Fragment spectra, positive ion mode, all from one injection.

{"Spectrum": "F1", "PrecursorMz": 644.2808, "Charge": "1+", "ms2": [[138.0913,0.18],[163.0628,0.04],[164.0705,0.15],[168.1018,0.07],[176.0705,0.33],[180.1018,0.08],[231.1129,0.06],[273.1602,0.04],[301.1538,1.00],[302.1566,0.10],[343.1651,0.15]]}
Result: Small ions: 138.0913 C8H12NO+. Candidate ion formulas, none certain: C32H42N3O11+ (score 0.12, explains 100%). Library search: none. Retention time: 210 s.

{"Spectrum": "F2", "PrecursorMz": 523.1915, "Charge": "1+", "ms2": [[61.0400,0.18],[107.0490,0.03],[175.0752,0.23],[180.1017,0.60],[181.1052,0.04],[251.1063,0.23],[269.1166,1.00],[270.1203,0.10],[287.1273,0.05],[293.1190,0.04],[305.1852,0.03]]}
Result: Candidate ion formulas, none certain: C24H31N2O11+ (score 0.43, explains 94%). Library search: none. Retention time: 210 s.

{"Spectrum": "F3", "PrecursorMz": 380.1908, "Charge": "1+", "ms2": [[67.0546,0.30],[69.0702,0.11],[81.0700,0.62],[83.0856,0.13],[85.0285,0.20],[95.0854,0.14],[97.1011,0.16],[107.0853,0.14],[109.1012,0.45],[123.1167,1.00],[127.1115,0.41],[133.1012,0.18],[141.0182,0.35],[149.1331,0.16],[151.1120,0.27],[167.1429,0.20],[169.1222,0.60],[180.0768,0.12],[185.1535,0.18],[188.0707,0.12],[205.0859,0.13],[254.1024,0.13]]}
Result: Ion C16H30NO9+, likely [M+NH4]+ of C16H26O9; structure open. (p = 0.88). Retention time: 211 s.
Annotated peaks: 67.0546 C5H7+; 69.0702 C5H9+; 81.0700 C6H9+; 83.0856 C6H11+; 85.0285 C4H5O2+; 95.0854 C7H11+; 97.1011 C7H13+; 107.0853 C8H11+; 109.1012 C8H13+; 123.1167 C9H15+; 127.1115 C8H15O+; 133.1012 C10H13+; 141.0182 C6H5O4+; 149.1331 C11H17+; 151.1120 C10H15O+; 167.1429 C11H19O+; 169.1222 C10H17O2+; 185.1535 C11H21O2+; 188.0707 C11H10NO2+; 205.0859 C12H13O3+

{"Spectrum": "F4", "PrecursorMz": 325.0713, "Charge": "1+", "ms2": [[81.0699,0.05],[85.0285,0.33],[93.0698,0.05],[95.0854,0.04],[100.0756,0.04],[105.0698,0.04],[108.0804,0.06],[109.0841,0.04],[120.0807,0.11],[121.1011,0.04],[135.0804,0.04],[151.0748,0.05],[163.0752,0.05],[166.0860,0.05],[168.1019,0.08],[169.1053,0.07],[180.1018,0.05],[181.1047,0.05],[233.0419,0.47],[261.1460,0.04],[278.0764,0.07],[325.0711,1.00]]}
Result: Small ions: 121.1011 C9H13+, 120.0807 C8H10N+, 108.0804 C7H10N+, 105.0698 C8H9+, 100.0756 C5H10NO+, 95.0854 C7H11+, 93.0698 C7H9+, 85.0285 C4H5O2+, 81.0699 C6H9+. No formula scored well. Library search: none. Retention time: 212 s.

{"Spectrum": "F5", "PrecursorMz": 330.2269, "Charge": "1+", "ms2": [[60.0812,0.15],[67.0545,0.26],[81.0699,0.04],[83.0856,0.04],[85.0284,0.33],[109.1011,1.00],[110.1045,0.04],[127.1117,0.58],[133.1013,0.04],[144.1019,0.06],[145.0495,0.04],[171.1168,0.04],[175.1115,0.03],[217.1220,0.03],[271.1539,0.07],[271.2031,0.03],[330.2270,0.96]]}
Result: Ion C17H32NO5+, likely [M+H]+ of C17H31NO5; structure open. (p = 0.89). Retention time: 216 s.
Annotated peaks: 60.0812 C3H10N+; 67.0545 C5H7+; 81.0699 C6H9+; 85.0284 C4H5O2+; 109.1011 C8H13+; 127.1117 C8H15O+; 133.1013 C10H13+; 144.1019 C7H14NO2+; 271.1539 C14H23O5+ loss of C3H9N; 330.2270 C17H32NO5+ precursor

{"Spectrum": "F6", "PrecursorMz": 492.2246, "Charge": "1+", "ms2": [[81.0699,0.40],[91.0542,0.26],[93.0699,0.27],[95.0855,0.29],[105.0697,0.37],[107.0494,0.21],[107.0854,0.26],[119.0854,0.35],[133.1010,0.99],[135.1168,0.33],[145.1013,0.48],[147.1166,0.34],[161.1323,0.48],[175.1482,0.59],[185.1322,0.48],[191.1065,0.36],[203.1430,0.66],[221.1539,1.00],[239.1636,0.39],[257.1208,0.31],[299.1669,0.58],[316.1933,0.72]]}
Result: Mass differences fit C6H8O6 to 316.1933. Small ions: 161.1323 C12H17+, 147.1166 C11H15+, 145.1013 C11H13+, 135.1168 C10H15+, 133.1010 C10H13+, 119.0854 C9H11+, 107.0854 C8H11+, 107.0494 C7H7O+, 105.0697 C8H9+, 95.0855 C7H11+, 93.0699 C7H9+, 91.0542 C7H7+, 81.0699 C6H9+. Candidate ion formulas, none certain: C22H38NO9S+ (score 0.24, explains 100%). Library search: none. Retention time: 217 s.

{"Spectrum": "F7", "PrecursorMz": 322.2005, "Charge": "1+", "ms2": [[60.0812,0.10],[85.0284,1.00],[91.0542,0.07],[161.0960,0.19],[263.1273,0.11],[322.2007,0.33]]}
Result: Ion C18H28NO4+, likely [M+H]+ of C18H27NO4; structure open. Class: Fatty Acyls. (p = 0.84). Retention time: 217 s.
Annotated peaks: 60.0812 C3H10N+; 85.0284 C4H5O2+; 91.0542 C7H7+; 161.0960 C11H13O+; 263.1273 C15H19O4+ loss of C3H9N; 322.2007 C18H28NO4+ precursor

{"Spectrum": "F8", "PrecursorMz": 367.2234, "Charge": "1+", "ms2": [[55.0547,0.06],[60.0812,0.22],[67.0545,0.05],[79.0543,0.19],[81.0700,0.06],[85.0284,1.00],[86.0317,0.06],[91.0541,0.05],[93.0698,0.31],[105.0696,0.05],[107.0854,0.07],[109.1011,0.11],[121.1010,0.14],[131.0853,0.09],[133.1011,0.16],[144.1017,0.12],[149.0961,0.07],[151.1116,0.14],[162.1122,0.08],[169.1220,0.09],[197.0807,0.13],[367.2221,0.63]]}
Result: Small ions: 162.1122 C7H16NO3+, 151.1116 C10H15O+, 149.0961 C10H13O+, 144.1017 C7H14NO2+, 133.1011 C10H13+, 131.0853 C10H11+, 121.1010 C9H13+, 109.1011 C8H13+, 107.0854 C8H11+, 105.0696 C8H9+, 93.0698 C7H9+, 91.0541 C7H7+, 85.0284 C4H5O2+, 81.0700 C6H9+, 79.0543 C6H7+, 60.0812 C3H10N+, 55.0547 C4H7+. Candidate ion formulas, none certain: C19H31N2O5+ (score 0.12, explains 97%). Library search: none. Retention time: 218 s.

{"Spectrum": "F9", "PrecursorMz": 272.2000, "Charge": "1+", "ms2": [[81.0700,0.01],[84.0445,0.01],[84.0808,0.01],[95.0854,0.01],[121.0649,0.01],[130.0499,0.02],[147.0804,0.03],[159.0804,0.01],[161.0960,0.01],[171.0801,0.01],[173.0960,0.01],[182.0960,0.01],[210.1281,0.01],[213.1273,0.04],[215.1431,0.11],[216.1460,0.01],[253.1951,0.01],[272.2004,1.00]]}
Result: Tentatively Dextromethorphan, COc1ccc2c(c1)C13CCCCC1C(C2)N(C)CC3 (C18H25NO, [M+H]+). Class: Morphinans. (p = 0.61). Retention time: 221 s.
Ranked candidates for C18H25NO [M+H]+: Dextromethorphan, COc1ccc2c(c1)C13CCCCC1C(C2)N(C)CC3: 61%; CC1CCC23CCN(C)C(Cc4ccc(O)cc42)C3C1: 6%; Cc1cc(O)cc2c1CC1C3CCCCC23CCN1C: 5%; COc1ccc2c(c1)CC1N(C)CCC13CCCCC23: 4%; CN1CCC23CCCCC2(C)C1Cc1ccc(O)cc13: 3%; other: 21%
Annotated peaks: 81.0700 C6H9+; 84.0445 C4H6NO+; 84.0808 C5H10N+; 95.0854 C7H11+; 121.0649 C8H9O+; 147.0804 C10H11O+; 159.0804 C11H11O+; 161.0960 C11H13O+; 171.0801 C12H11O+; 173.0960 C12H13O+ loss of C6H13N; 210.1281 C15H16N+ loss of C3H10O; 213.1273 C15H17O+ loss of C3H9N; 215.1431 C15H19O+ loss of C3H7N; 272.2004 C18H26NO+ precursor

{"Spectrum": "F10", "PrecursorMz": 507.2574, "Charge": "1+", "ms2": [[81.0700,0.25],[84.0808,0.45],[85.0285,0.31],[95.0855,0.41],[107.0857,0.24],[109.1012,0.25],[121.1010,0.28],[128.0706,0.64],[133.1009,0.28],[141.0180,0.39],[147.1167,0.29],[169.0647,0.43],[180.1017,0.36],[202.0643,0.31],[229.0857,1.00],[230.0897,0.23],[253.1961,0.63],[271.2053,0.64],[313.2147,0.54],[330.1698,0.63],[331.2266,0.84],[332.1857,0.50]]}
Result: Mass differences fit C6H8O6 to 331.2266. Small ions: 147.1167 C11H15+, 133.1009 C10H13+, 128.0706 C6H10NO2+, 121.1010 C9H13+, 109.1012 C8H13+, 107.0857 C8H11+, 95.0855 C7H11+, 85.0285 C4H5O2+, 84.0808 C5H10N+, 81.0700 C6H9+. No formula scored well. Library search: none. Retention time: 223 s.

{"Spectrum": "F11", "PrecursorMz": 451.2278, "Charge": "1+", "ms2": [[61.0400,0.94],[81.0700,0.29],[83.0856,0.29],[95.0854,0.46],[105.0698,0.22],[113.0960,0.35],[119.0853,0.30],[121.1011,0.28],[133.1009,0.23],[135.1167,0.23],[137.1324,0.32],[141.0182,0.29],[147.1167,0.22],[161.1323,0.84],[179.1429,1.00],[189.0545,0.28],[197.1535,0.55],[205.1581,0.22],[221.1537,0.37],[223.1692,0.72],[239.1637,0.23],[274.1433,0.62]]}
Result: Candidate ion formulas, none certain: C19H35N2O10+ (score 0.55, explains 100%). If C19H35N2O10+: peaks explained: 274.1433 C16H20NO3+, 239.1637 C14H23O3+, 223.1692 C14H23O2+, 221.1537 C14H21O2+, 205.1581 C14H21O+, 197.1535 C12H21O2+, 189.0545 C11H9O3+, 179.1429 C12H19O+, 161.1323 C12H17+, 147.1167 C11H15+, 141.0182 C6H5O4+, 137.1324 C10H17+, 135.1167 C10H15+, 133.1009 C10H13+, 121.1011 C9H13+, 119.0853 C9H11+, 113.0960 C7H13O+, 105.0698 C8H9+, 95.0854 C7H11+, 83.0856 C6H11+, 81.0700 C6H9+. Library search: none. Retention time: 224 s.

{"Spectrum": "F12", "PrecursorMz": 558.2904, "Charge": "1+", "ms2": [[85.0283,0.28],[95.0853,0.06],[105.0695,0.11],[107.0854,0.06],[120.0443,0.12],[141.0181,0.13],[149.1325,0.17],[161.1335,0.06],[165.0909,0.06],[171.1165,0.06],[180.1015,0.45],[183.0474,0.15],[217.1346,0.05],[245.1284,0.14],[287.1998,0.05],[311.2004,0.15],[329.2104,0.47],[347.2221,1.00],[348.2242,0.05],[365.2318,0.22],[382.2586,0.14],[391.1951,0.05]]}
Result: Best ion formula, uncertain: C27H44NO11+. (p = 0.89). Retention time: 225 s.
Annotated peaks: 85.0283 C4H5O2+; 95.0853 C7H11+; 105.0695 C8H9+; 107.0854 C8H11+; 141.0181 C6H5O4+; 149.1325 C11H17+; 165.0909 C10H13O2+; 171.1165 C13H15+; 180.1015 C10H14NO2+; 287.1998 C19H27O2+; 329.2104 C21H29O3+; 347.2221 C21H31O4+; 365.2318 C21H33O5+; 382.2586 C21H36NO5+; 391.1951 C18H31O9+

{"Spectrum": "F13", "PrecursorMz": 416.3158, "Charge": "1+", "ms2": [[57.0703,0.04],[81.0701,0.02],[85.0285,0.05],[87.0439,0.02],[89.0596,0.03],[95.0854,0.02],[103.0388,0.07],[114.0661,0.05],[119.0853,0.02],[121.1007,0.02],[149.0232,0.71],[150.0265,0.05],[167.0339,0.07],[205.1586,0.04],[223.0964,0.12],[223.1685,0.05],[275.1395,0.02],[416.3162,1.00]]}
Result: Small ions: 114.0661 C4H8N3O+, 103.0388 C4H7O3+, 85.0285 C4H5O2+, 57.0703 C4H9+. Candidate ion formulas, none certain: C26H42NO3+ (score 0.42, explains 73%). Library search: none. Retention time: 225 s.

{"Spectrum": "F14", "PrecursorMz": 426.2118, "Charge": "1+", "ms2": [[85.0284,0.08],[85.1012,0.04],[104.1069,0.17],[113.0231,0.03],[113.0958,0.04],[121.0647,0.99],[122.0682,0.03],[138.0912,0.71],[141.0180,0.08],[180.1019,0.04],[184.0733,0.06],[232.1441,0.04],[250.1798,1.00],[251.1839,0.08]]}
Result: Best ion formula, uncertain: C21H32NO8+. (p = 0.75). Retention time: 226 s.
Annotated peaks: 85.0284 C4H5O2+; 104.1069 C5H14NO+; 121.0647 C8H9O+; 138.0912 C8H12NO+; 141.0180 C6H5O4+; 250.1798 C15H24NO2+

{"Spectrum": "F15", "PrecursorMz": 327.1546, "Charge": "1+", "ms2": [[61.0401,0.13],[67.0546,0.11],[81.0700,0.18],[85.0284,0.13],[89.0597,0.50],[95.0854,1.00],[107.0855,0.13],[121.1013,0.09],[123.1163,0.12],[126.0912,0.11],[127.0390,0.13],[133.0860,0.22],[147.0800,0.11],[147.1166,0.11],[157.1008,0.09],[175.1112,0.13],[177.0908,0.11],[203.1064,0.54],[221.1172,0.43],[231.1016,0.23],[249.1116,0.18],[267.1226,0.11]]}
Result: Best ion formula, uncertain: C15H23N2O6+. (p = 0.59). Retention time: 227 s.
Annotated peaks: 67.0546 C5H7+; 81.0700 C6H9+; 85.0284 C4H5O2+; 89.0597 C4H9O2+; 95.0854 C7H11+; 107.0855 C8H11+; 121.1013 C9H13+; 123.1163 C9H15+; 126.0912 C7H12NO+; 127.0390 C6H7O3+; 133.0860 C6H13O3+; 147.0800 C10H11O+; 147.1166 C11H15+; 157.1008 C12H13+; 175.1112 C12H15O+; 177.0908 C11H13O2+; 203.1064 C13H15O2+; 221.1172 C13H17O3+; 231.1016 C14H15O3+ loss of CH8N2O3; 249.1116 C14H17O4+ loss of CH6N2O2; 267.1226 C14H19O5+ loss of CH4N2O

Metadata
Sample origin: Homo sapiens
MS platform: Q Exactive
Method: C18 RP-UHPLC, positive mode, Q Exactive
Material: urine
Clinical group: no diabetes, overweight
Project: IIN - Seed Urine Data
MassIVE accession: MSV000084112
